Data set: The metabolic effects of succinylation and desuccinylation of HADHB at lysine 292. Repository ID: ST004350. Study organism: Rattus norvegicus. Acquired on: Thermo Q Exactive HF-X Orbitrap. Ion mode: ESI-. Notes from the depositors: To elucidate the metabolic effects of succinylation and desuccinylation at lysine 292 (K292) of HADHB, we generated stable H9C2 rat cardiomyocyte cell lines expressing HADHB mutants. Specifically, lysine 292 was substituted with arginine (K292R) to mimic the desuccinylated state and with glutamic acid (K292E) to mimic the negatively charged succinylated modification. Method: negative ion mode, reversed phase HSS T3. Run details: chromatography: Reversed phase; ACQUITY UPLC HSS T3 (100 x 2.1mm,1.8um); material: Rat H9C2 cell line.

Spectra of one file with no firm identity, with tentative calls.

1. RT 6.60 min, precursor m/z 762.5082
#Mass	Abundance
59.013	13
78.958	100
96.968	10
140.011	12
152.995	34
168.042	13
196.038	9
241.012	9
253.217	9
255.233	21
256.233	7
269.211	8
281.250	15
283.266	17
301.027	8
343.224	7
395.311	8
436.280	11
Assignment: Probably PE O-38:7;O, C43H74NO8P, as [M-H]-. Confidence 0.74.
Peak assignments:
- 436.280 = C21H43NO6P-
- 269.211 = C16H29O3-
- 168.042 = C4H11NO4P-
- 140.011 = C2H7NO4P-
- 96.968 = H2O4P-
- 78.958 = O3P-
- 59.013 = C2H3O2-

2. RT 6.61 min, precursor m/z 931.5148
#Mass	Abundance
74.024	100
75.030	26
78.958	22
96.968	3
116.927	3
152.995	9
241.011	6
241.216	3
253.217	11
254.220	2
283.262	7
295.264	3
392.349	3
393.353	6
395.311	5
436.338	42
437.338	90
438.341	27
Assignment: Tentative composition C47H80O16P-. A better scan would help confirm this.

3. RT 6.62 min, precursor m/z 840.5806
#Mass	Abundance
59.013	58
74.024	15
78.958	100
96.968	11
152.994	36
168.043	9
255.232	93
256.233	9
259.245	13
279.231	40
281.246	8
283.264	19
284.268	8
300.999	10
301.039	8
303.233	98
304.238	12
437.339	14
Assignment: No annotation.

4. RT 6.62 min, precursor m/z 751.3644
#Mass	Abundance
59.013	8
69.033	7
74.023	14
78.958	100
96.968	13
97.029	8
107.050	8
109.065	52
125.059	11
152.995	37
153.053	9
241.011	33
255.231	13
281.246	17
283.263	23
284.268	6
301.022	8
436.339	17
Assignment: Tentative composition C35H60O15P-. Likely class: Glycerophospholipids. Confidence 0.87.
Peak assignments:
- 283.263 = C18H35O2-
- 281.246 = C18H33O2-
- 255.231 = C16H31O2-
- 241.011 = C6H10O8P-
- 125.059 = C7H9O2-
- 109.065 = C7H9O-
- 107.050 = C7H7O-
- 97.029 = C5H5O2-
- 96.968 = H2O4P-
- 78.958 = O3P-
- 69.033 = C4H5O-
- 59.013 = C2H3O2-

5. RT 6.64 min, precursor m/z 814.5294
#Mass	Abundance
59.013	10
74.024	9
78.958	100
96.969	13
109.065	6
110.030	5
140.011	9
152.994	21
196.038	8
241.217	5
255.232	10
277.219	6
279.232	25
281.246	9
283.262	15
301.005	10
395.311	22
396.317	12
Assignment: Unassigned.

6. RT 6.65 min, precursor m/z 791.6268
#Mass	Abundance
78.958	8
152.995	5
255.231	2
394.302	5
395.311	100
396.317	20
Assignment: Tentative composition C43H88N2O8P-.

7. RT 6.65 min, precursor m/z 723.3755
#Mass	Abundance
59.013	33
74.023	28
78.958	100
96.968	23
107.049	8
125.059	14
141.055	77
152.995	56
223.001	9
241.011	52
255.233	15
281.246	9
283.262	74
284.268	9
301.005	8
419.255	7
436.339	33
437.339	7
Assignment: Unknown.

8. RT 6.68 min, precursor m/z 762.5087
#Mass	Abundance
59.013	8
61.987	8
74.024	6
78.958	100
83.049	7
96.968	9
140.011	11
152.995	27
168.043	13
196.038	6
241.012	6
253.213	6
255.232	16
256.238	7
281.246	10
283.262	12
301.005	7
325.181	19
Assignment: Probably PE O-38:7;O, C43H74NO8P, as [M-H]-. Confidence 0.75.
Peak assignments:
- 325.181 = C24H23N-•
- 283.262 = C18H35O2-
- 281.246 = C18H33O2-
- 255.232 = C16H31O2-
- 168.043 = C4H11NO4P-
- 140.011 = C2H7NO4P-
- 96.968 = H2O4P-
- 83.049 = C5H7O-
- 78.958 = O3P-
- 74.024 = C2H4NO2-
- 59.013 = C2H3O2-

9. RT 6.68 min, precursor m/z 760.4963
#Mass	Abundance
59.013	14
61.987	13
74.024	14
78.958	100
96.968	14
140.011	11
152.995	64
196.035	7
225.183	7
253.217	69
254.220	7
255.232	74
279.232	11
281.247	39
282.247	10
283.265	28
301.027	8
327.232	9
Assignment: No annotation.

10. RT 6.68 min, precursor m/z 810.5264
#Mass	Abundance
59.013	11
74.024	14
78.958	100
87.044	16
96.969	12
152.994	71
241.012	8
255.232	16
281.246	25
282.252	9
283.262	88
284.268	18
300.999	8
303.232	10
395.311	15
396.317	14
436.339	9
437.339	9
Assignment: A weak lead: PE 38:5, C43H76NO8P, [M+HCOO]-. Another ion of the same compound would help confirm this. Confidence 0.63.
Peak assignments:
- 436.339 = C26H46NO4-
- 303.232 = C20H31O2-
- 283.262 = C18H35O2-
- 281.246 = C18H33O2-
- 255.232 = C16H31O2-
- 96.969 = H2O4P-
- 87.044 = C4H7O2-
- 78.958 = O3P-
- 74.024 = C2H4NO2-
- 59.013 = C2H3O2-

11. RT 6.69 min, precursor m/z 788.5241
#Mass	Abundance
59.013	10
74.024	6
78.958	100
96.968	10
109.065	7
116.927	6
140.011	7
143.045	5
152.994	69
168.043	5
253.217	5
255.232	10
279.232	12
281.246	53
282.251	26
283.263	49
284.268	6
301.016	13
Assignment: Unknown.

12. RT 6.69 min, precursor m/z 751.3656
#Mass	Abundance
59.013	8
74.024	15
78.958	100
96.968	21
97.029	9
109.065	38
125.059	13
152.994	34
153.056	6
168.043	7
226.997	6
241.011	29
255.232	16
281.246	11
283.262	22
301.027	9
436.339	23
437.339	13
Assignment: Tentative composition C35H60O15P-. Likely class: Glycerophospholipids. Confidence 0.87.
Peak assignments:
- 283.262 = C18H35O2-
- 281.246 = C18H33O2-
- 255.232 = C16H31O2-
- 153.056 = C8H9O3-
- 125.059 = C7H9O2-
- 109.065 = C7H9O-
- 97.029 = C5H5O2-
- 96.968 = H2O4P-
- 78.958 = O3P-
- 59.013 = C2H3O2-

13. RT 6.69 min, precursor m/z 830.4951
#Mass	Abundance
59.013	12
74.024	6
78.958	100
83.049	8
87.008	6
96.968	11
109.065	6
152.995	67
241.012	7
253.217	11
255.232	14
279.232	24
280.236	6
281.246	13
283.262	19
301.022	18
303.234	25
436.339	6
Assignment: A weak lead: PE O-38:7;O, C43H74NO8P, [M-H+HCOONa]-. Another ion of the same compound would help confirm this. Confidence 0.69.
Peak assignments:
- 301.022 = C13H11NaO5P-
- 283.262 = C18H35O2-
- 281.246 = C18H33O2-
- 279.232 = C18H31O2-
- 255.232 = C16H31O2-
- 109.065 = C7H9O-
- 96.968 = H2O4P-
- 87.008 = C3H3O3-
- 78.958 = O3P-
- 74.024 = C2H4NO2-
- 59.013 = C2H3O2-

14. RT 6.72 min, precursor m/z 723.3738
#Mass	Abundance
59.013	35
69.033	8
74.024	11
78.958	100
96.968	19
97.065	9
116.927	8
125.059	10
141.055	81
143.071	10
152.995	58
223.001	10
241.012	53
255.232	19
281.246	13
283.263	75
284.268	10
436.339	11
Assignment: Not annotated.

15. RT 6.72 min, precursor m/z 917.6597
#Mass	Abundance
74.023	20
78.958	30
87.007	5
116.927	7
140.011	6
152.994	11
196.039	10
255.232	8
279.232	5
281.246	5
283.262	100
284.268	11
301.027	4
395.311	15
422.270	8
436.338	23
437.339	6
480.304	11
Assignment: Not annotated.
